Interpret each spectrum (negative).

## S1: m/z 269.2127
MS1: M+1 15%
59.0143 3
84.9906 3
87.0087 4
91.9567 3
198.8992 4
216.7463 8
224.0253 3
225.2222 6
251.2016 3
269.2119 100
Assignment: Ion formula probably C16H29O3-. RT 0.7 min. CE 28.

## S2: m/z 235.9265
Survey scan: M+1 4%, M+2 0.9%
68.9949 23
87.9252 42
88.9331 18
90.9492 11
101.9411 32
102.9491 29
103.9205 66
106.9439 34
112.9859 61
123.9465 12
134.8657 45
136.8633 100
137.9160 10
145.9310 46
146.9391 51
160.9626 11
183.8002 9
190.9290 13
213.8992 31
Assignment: Likely inorganic or metal-containing ion. RT 0.7 min. CE 28.

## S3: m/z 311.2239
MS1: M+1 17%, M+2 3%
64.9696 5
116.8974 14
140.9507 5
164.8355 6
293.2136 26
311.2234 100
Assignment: The ion is C18H31O4-. A better scan would help confirm this. RT 0.7 min. CE 28.

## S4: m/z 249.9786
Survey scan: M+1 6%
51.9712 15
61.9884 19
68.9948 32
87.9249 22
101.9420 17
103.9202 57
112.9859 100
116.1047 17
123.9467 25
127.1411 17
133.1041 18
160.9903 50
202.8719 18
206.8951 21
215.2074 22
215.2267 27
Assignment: Likely inorganic or metal-containing ion. RT 0.7 min. CE 28.

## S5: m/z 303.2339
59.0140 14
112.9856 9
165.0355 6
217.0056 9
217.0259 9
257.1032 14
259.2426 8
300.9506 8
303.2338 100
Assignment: Ion formula probably C20H31O2-. The spectrum may be mixed. RT 0.7 min. CE 28.

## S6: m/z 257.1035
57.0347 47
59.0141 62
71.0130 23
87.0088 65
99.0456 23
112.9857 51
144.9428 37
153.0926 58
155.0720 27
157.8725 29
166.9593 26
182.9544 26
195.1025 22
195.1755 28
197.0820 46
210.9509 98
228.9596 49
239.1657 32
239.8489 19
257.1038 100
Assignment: Ion formula probably C12H17O6-. The spectrum may be mixed. RT 0.8 min. CE 28.

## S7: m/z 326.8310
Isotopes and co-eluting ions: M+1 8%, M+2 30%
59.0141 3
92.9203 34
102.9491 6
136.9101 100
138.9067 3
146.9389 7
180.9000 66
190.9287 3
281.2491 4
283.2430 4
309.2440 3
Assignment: Likely inorganic or metal-containing ion. RT 0.8 min. CE 28.

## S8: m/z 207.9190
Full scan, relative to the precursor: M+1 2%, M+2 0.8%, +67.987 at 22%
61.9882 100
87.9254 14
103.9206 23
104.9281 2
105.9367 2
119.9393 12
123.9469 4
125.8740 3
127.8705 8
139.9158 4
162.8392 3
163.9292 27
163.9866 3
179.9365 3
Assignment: Likely inorganic or metal-containing ion. RT 0.8 min. CE 28.

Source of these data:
Source: Mus musculus
Instrument: Thermo Q Exactive HF hybrid Orbitrap
Study design: Lipidomics of liver from wild-type and Cyp2c44 knockout mice on standard chow, testing whether loss of the epoxygenase changes hepatic lipid and fatty acid levels. Liver homogenates were analysed in positive and negative ionisation modes.
Medium: standard chow diet
Material: liver
Data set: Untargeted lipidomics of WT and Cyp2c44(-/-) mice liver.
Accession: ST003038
